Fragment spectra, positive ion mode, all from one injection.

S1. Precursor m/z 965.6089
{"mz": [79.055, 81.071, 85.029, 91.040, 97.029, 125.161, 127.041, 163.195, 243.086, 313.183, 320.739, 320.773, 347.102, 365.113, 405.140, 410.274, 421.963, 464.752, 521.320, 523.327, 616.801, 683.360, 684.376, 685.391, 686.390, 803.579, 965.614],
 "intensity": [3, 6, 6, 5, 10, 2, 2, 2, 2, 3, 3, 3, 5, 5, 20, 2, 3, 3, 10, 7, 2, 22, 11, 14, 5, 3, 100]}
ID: Ion formula probably C51H91NaO13P+. A better scan would help confirm this. Retention 410 s.

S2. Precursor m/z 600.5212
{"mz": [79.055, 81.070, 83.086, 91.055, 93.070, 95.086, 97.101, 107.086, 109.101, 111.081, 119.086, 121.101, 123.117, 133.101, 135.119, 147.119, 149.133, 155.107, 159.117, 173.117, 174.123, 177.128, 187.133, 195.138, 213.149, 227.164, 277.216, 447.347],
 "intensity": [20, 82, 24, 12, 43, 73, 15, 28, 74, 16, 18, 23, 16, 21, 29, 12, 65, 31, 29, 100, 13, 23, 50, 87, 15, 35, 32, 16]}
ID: Ion formula probably C35H70NO6+. Retention 409 s.
Peak formulas, by exact mass: 79.055 C6H7+; 81.070 C6H9+; 83.086 C6H11+; 91.055 C7H7+; 93.070 C7H9+; 95.086 C7H11+; 97.101 C7H13+; 107.086 C8H11+; 109.101 C8H13+; 111.081 C7H11O+; 119.086 C9H11+; 121.101 C9H13+; 123.117 C9H15+; 133.101 C10H13+; 149.133 C11H17+; 155.107 C9H15O2+; 159.117 C12H15+; 173.117 C9H17O3+; 177.128 C12H17O+; 187.133 C10H19O3+; 195.138 C12H19O2+; 213.149 C12H21O3+; 227.164 C13H23O3+; 277.216 C18H29O2+

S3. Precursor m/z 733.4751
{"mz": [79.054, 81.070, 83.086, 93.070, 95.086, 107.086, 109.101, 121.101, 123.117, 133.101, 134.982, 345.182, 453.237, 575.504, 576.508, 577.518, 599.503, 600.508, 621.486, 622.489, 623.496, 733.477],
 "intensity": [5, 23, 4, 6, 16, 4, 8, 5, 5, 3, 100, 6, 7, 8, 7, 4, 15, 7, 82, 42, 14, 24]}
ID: [M+Na]+ of C40H71O8P; a weak lead is CCCCCC=CCC=CCCCCCCCC(=O)OCC(COP(=O)(O)OC)OC(=O)CCCCCCCC=CCC=CCCCCC or something close to it. Retention 410 s.
Peak formulas, by exact mass: 79.054 C6H7+; 81.070 C6H9+; 83.086 C6H11+; 93.070 C7H9+; 95.086 C7H11+; 107.086 C8H11+; 109.101 C8H13+; 121.101 C9H13+; 123.117 C9H15+; 134.982 CH5NaO4P+; 453.237 C22H39NaO6P+; 733.477 C40H71NaO8P+ (precursor)
Candidates for C40H71O8P [M+Na]+, with the chance of each: CCCCCC=CCC=CCCCCCCCC(=O)OCC(COP(=O)(O)OC)OC(=O)CCCCCCCC=CCC=CCCCCC: 60%; CCC=CCC=CCC=CCCCCCCCCCC(=O)OC(COC(=O)CCCCCCCC=CCCCCCC)COP(=O)(O)OC: 4%; not listed: 36%

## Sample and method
Organism: Zea mays with Bacillus subtilis
Instrument: Q-Exactive
Preparation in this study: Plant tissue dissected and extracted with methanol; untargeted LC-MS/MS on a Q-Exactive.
Material: corn plant tissue
Extract: methanol
Treatment: Bacillus subtilis inoculation
Dataset: Corn-Bacillus Interaction V
Repository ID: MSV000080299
